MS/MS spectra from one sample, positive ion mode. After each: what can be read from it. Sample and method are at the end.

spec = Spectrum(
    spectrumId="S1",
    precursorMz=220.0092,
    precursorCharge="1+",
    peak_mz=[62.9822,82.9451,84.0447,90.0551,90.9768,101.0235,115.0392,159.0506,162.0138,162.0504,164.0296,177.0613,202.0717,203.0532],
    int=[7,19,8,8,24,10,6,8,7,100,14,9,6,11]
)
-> No formula scored well. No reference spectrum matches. Retention time: 0.3 min.

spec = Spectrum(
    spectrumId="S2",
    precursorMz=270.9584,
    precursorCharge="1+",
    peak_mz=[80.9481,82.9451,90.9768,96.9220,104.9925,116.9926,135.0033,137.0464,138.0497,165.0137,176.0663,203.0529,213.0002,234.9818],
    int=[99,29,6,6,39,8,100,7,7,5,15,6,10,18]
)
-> Precursor loses HCl to 234.9818. No formula scored well. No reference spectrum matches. Retention time: 0.4 min.

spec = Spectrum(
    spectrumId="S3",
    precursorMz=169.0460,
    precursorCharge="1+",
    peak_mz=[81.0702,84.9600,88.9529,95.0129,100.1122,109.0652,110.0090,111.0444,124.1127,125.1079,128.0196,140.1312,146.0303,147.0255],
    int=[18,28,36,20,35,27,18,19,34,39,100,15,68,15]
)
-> No formula scored well. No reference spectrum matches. Retention time: 0.6 min.

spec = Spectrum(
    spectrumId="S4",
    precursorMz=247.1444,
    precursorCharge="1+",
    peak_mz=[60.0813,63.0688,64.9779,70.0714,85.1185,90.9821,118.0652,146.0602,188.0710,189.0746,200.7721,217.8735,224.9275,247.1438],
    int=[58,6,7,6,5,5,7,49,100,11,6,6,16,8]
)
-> Best ion formula, uncertain: C14H19N2O2+. This ion alone may not settle the call. Retention time: 1.7 min.
Peak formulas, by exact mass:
m/z 60.0813 C3H10N+
m/z 118.0652 C8H8N+
m/z 146.0602 C9H8NO+
m/z 188.0710 C11H10NO2+
m/z 247.1438 precursor

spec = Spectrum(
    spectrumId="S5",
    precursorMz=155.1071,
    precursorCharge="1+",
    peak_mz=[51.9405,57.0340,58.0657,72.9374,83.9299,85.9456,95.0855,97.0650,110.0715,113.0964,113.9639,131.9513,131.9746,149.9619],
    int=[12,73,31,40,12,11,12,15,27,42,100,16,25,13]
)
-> Best ion formula, uncertain: C9H15O2+. Much of the strong signal is not assigned to this ion. Retention time: 2.0 min.

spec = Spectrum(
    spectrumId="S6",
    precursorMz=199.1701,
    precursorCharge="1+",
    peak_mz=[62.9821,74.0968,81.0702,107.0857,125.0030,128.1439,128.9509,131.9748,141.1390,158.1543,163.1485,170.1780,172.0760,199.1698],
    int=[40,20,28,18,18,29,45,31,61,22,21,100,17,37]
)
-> Best ion formula, uncertain: C12H23O2+. Much of the strong signal is not assigned to this ion. Retention time: 4.3 min.

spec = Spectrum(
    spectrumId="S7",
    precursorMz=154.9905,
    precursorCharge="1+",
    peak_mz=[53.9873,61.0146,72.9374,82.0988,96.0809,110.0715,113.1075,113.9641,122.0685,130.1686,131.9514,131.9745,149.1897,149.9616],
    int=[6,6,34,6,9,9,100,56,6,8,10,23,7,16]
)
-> Likely inorganic or metal-containing ion. Retention time: 4.4 min.

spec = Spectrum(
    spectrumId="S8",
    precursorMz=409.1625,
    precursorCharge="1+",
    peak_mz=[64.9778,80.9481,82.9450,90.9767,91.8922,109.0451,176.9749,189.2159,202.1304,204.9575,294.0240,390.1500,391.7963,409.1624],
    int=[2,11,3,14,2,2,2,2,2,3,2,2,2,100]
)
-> Best ion formula, uncertain: C22H26NaO6+. This ion alone may not settle the call. Retention time: 4.4 min.

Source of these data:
Source: Homo sapiens
Mass spectrometer: Q Exactive
Sample: material: serum
Title: U19 T1000 Serum Untargeted Metabolomics
MassIVE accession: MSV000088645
